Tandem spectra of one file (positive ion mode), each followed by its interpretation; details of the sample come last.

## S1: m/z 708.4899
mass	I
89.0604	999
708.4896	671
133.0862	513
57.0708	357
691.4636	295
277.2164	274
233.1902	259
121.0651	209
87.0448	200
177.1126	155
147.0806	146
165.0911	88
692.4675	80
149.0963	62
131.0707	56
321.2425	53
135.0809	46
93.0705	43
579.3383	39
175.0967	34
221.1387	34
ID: [M+NH4]+ of C36H66O12; best candidate, uncertain: Octoxynol-11, CC(C)(C)CC(C)(C)c1ccc(OCCOCCOCCOCCOCCOCCOCCOCCOCCOCCOCCO)cc1. Estimated probability 0.64. Retention time: 64 s.
Chance of each structure for C36H66O12 [M+NH4]+: 64% Octoxynol-11, CC(C)(C)CC(C)(C)c1ccc(OCCOCCOCCOCCOCCOCCOCCOCCOCCOCCOCCO)cc1 | 3% CCCCCCCCc1ccc(OCCOCCOCCOCCOCCOCCOCCOCCOCCOCCOCCO)cc1 | 33% not listed
Assigned peaks: m/z 57.0708 C4H9+ | m/z 87.0448 C4H7O2+ | m/z 89.0604 C4H9O2+ | m/z 93.0705 C7H9+ | m/z 121.0651 C8H9O+ | m/z 131.0707 C6H11O3+ | m/z 133.0862 C6H13O3+ | m/z 135.0809 C9H11O+ | m/z 147.0806 C10H11O+ | m/z 149.0963 C10H13O+ | m/z 165.0911 C10H13O2+ | m/z 177.1126 C8H17O4+ | m/z 233.1902 C16H25O+ | m/z 277.2164 C18H29O2+ | m/z 321.2425 C20H33O3+ | m/z 691.4636 C36H67O12+ (NH3 lost) | m/z 708.4896 C36H70NO12+ precursor

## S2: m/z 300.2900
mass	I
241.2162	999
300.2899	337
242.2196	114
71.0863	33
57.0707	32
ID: C18H38NO2+; most likely C18H38NO2 as [M]+. No structure assigned. Estimated probability 0.88. Retention time: 65 s.
Chance of each structure for C18H38NO2 [M]+: 20% trimethyl(2-tridecanoyloxyethyl)azanium, CCCCCCCCCCCCC(=O)OCC[N+](C)(C)C (in silico) | 80% not listed
Assigned peaks: m/z 241.2162 C15H29O2+ (C3H9N lost) | m/z 300.2899 C18H38NO2+ precursor

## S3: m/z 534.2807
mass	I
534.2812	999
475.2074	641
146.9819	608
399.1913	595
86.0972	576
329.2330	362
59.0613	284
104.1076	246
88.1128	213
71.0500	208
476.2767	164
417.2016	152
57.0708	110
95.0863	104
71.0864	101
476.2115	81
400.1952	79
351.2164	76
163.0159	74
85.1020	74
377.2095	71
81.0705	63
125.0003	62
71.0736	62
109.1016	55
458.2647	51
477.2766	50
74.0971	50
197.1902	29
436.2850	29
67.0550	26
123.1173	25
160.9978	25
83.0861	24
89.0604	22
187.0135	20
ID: Tentatively the lipid PC 15:0;O (C23H46NO9P, [M+Na]+). Estimated probability 0.59. Retention time: 65 s.
Assigned peaks: m/z 57.0708 C4H9+ | m/z 67.0550 C5H7+ | m/z 71.0500 C4H7O+ | m/z 71.0864 C5H11+ | m/z 74.0971 C4H12N+ | m/z 81.0705 C6H9+ | m/z 85.1020 C6H13+ | m/z 86.0972 C5H12N+ | m/z 88.1128 C5H14N+ | m/z 95.0863 C7H11+ | m/z 104.1076 C5H14NO+ | m/z 109.1016 C8H13+ | m/z 146.9819 C2H5NaO4P+ | m/z 197.1902 C13H25O+ | m/z 399.1913 C18H33NaO6P+ (C5H13NO3 lost) | m/z 417.2016 C18H35NaO7P+ (C5H11NO2 lost) | m/z 436.2850 C21H43NO6P+ (C2H3NaO3 lost) | m/z 458.2647 C21H42NNaO6P+ (C2H4O3 lost) | m/z 475.2074 C20H37NaO9P+ (C3H9N lost) | m/z 534.2812 C23H46NNaO9P+ precursor

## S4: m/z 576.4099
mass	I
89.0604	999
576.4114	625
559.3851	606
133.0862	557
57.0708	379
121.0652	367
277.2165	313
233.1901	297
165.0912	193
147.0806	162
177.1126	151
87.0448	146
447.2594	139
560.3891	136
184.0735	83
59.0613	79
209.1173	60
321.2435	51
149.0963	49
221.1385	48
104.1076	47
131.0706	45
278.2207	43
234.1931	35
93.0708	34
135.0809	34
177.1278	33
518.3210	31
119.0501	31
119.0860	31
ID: [M+NH4]+ of C30H54O9; best candidate, uncertain: Anapoe-X-114, CC(C)(C)CC(C)(C)c1ccc(OCCOCCOCCOCCOCCOCCOCCOCCO)cc1. Estimated probability 0.53. Retention time: 67 s.
Chance of each structure for C30H54O9 [M+NH4]+: 53% Anapoe-X-114, CC(C)(C)CC(C)(C)c1ccc(OCCOCCOCCOCCOCCOCCOCCOCCO)cc1 | 11% CCCCCCCCc1ccc(OCCOCCOCCOCCOCCOCCOCCOCCO)cc1 | 36% not listed
Assigned peaks: m/z 57.0708 C4H9+ | m/z 87.0448 C4H7O2+ | m/z 89.0604 C4H9O2+ | m/z 121.0652 C8H9O+ | m/z 131.0706 C6H11O3+ | m/z 133.0862 C6H13O3+ | m/z 147.0806 C10H11O+ | m/z 149.0963 C10H13O+ | m/z 165.0912 C10H13O2+ | m/z 177.1126 C8H17O4+ | m/z 209.1173 C12H17O3+ | m/z 221.1385 C10H21O5+ | m/z 233.1901 C16H25O+ | m/z 277.2165 C18H29O2+ | m/z 447.2594 C22H39O9+ (C8H19N lost) | m/z 559.3851 C30H55O9+ (NH3 lost) | m/z 576.4114 C30H58NO9+ precursor

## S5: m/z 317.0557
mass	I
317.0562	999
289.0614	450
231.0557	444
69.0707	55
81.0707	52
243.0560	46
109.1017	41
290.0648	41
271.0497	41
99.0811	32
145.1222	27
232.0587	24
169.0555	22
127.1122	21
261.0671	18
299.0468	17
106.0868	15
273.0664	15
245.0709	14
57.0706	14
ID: Mass differences fit CO to 289.0614, C2H2O3 to 243.0560, C3H2O3 to 231.0557. Formula candidates: C10H13N4O6S+ 0.56; C9H19O8P2+ 0.42. If right, neutral C10H12N4O6S, [M+H]+. If C10H13N4O6S+: assigned ions: 289.0614 C9H13N4O5S+, 271.0497 C9H11N4O4S+, 243.0560 C8H11N4O3S+, 231.0557 C7H11N4O3S+, 169.0555 C6H9N4S+, 109.1017 C8H13+, 99.0811 C6H11O+, 81.0707 C6H9+, 69.0707 C5H9+. Retention time: 67 s.

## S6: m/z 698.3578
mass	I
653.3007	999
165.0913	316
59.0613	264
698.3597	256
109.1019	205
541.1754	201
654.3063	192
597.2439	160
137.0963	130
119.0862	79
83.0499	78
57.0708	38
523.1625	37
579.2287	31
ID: Mass differences fit C2H7N to 653.3007. Fragments with one fitting formula: 119.0862 C9H11+, 109.1019 C8H13+, 83.0499 C5H7O+, 59.0613 C2H7N2+. Retention time: 68 s.

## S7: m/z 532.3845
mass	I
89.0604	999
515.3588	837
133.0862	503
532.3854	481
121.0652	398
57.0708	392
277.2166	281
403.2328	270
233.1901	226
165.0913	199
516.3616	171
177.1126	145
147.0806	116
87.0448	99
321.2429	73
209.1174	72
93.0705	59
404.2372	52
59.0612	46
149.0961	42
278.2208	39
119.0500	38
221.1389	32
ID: [M+NH4]+ of C28H50O8, probably CC(C)(C)CC(C)(C)c1ccc(OCCOCCOCCOCCOCCOCCOCCO)cc1. Estimated probability 0.74. Retention time: 68 s.
Chance of each structure for C28H50O8 [M+NH4]+: 74% CC(C)(C)CC(C)(C)c1ccc(OCCOCCOCCOCCOCCOCCOCCO)cc1 | 26% not listed
Assigned peaks: m/z 57.0708 C4H9+ (*C(C)(C)C) | m/z 87.0448 C4H7O2+ | m/z 93.0705 C7H9+ | m/z 121.0652 C8H9O+ | m/z 147.0806 C10H11O+ | m/z 149.0961 C10H13O+ | m/z 165.0913 C10H13O2+ | m/z 209.1174 C12H17O3+ | m/z 233.1901 C16H25O+ (*CCOc1ccc(C(C)(C)CC(C)(C)C)cc1) | m/z 277.2166 C18H29O2+ (*CCOCCOc1ccc(C(C)(C)CC(C)(C)C)cc1) | m/z 403.2328 C20H35O8+ (*c1ccc(OCCOCCOCCOCCOCCOCCOCCO)cc1) | m/z 515.3588 C28H51O8+ (NH3 lost) | m/z 532.3854 C28H54NO8+ precursor

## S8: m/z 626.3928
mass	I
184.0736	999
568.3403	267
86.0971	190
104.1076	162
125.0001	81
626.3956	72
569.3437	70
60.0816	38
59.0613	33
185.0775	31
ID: Fragments with one fitting formula: 104.1076 C5H14NO+, 86.0971 C5H12N+. Retention time: 69 s.

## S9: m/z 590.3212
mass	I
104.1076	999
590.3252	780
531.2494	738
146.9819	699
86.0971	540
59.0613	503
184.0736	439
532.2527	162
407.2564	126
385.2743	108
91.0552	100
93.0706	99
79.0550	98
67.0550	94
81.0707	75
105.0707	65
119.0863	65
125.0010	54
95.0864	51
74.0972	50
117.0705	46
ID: Tentatively the lipid LPC 22:6 (C30H50NO7P, [M+Na]+). Estimated probability 0.68. Retention time: 69 s.
Assigned peaks: m/z 67.0550 C5H7+ | m/z 74.0972 C4H12N+ | m/z 79.0550 C6H7+ | m/z 81.0707 C6H9+ | m/z 86.0971 C5H12N+ | m/z 91.0552 C7H7+ | m/z 93.0706 C7H9+ | m/z 95.0864 C7H11+ | m/z 104.1076 C5H14NO+ | m/z 105.0707 C8H9+ | m/z 117.0705 C9H9+ | m/z 119.0863 C9H11+ | m/z 146.9819 C2H5NaO4P+ | m/z 531.2494 C27H41NaO7P+ (C3H9N lost) | m/z 590.3252 C30H50NNaO7P+ precursor

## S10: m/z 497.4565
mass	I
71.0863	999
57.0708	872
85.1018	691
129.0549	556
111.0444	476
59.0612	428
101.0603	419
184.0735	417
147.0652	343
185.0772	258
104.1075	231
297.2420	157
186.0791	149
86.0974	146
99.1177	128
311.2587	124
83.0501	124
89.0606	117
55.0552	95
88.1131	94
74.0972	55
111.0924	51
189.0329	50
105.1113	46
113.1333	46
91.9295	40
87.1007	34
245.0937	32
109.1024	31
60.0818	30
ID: Fragments with one fitting formula: 111.0924 C6H11N2+, 104.1075 C5H14NO+, 101.0603 C5H9O2+, 99.1177 C7H15+, 89.0606 C4H9O2+, 88.1131 C5H14N+, 86.0974 C5H12N+, 85.1018 C6H13+, 83.0501 C5H7O+, 74.0972 C4H12N+, 71.0863 C5H11+, 59.0612 C2H7N2+, 57.0708 C4H9+, 55.0552 C4H7+. Retention time: 70 s.

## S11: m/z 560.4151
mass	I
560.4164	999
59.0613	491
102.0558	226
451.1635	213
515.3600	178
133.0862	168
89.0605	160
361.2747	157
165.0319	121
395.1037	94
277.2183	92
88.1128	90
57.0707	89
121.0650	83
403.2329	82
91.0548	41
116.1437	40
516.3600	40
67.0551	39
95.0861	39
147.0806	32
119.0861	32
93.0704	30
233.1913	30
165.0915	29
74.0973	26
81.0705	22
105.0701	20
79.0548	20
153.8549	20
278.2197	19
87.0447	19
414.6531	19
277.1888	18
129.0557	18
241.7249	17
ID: Best ion formula, uncertain: C30H58NO8+. Estimated probability 0.70. Retention time: 70 s.
Assigned peaks: m/z 57.0707 C4H9+ | m/z 67.0551 C5H7+ | m/z 79.0548 C6H7+ | m/z 81.0705 C6H9+ | m/z 91.0548 C7H7+ | m/z 93.0704 C7H9+ | m/z 95.0861 C7H11+ | m/z 105.0701 C8H9+ | m/z 119.0861 C9H11+ | m/z 121.0650 C8H9O+ | m/z 147.0806 C10H11O+ | m/z 165.0915 C10H13O2+ | m/z 233.1913 C16H25O+ | m/z 277.2183 C18H29O2+ | m/z 403.2329 C20H35O8+ (C10H23N lost) | m/z 515.3600 C28H51O8+ (C2H7N lost) | m/z 560.4164 C30H58NO8+ precursor

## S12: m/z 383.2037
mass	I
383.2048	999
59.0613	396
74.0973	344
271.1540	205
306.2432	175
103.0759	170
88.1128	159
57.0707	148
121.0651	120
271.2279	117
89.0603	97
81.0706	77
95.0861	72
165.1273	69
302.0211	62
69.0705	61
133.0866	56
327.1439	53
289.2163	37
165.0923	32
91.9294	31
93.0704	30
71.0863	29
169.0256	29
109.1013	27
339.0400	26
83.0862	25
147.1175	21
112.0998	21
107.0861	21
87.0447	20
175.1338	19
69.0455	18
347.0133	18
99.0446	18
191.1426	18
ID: Best ion formula, uncertain: C18H32NaO7+. Another ion of the same compound would help confirm this. Estimated probability 0.86. Retention time: 71 s.
Assigned peaks: m/z 57.0707 C4H9+ | m/z 69.0705 C5H9+ | m/z 71.0863 C5H11+ | m/z 81.0706 C6H9+ | m/z 83.0862 C6H11+ | m/z 87.0447 C4H7O2+ | m/z 89.0603 C4H9O2+ | m/z 93.0704 C7H9+ | m/z 95.0861 C7H11+ | m/z 99.0446 C5H7O2+ | m/z 103.0759 C5H11O2+ | m/z 107.0861 C8H11+ | m/z 109.1013 C8H13+ | m/z 121.0651 C8H9O+ | m/z 133.0866 C6H13O3+ | m/z 147.1175 C11H15+ | m/z 165.0923 C10H13O2+ | m/z 165.1273 C11H17O+ | m/z 175.1338 C9H19O3+ | m/z 191.1426 C11H20NaO+ (C7H12O6 lost) | m/z 271.2279 C16H31O3+ (C2HNaO4 lost) | m/z 327.1439 C14H24NaO7+ (C4H8 lost) | m/z 383.2048 C18H32NaO7+ precursor

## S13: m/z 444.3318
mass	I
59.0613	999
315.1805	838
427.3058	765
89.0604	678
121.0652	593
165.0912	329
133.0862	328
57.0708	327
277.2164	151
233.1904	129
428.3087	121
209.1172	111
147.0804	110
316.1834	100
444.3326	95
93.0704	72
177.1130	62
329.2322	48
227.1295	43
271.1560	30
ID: The ion is C24H46NO6+. Estimated probability 1.00. Retention time: 71 s.
Assigned peaks: m/z 57.0708 C4H9+ | m/z 93.0704 C7H9+ | m/z 121.0652 C8H9O+ | m/z 147.0804 C10H11O+ | m/z 165.0912 C10H13O2+ | m/z 209.1172 C12H17O3+ | m/z 227.1295 C12H19O4+ | m/z 233.1904 C16H25O+ | m/z 315.1805 C16H27O6+ (C8H19N lost) | m/z 329.2322 C18H33O5+ (C6H13NO lost) | m/z 427.3058 C24H43O6+ (NH3 lost) | m/z 444.3326 C24H46NO6+ precursor

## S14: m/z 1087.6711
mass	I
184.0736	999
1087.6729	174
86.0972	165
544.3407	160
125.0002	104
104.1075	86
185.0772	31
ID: Best ion formula, uncertain: C56H101N2O14P2+. Estimated probability 0.59. Retention time: 72 s.
Assigned peaks: m/z 86.0972 C5H12N+ | m/z 104.1075 C5H14NO+ | m/z 125.0002 C2H6O4P+ | m/z 184.0736 C5H15NO4P+ | m/z 1087.6729 C56H101N2O14P2+ precursor

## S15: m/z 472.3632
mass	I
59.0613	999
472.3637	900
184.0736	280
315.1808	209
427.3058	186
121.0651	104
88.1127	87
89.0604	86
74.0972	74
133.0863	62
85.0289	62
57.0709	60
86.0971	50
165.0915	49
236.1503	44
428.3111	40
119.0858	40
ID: Best ion formula, uncertain: C26H50NO6+. Retention time: 72 s.

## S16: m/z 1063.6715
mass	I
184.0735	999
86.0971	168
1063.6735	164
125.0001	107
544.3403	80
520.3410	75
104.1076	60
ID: Fragments with one fitting formula: 104.1076 C5H14NO+, 86.0971 C5H12N+. Retention time: 72 s.

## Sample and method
Organism or sample type: Homo sapiens
Preparation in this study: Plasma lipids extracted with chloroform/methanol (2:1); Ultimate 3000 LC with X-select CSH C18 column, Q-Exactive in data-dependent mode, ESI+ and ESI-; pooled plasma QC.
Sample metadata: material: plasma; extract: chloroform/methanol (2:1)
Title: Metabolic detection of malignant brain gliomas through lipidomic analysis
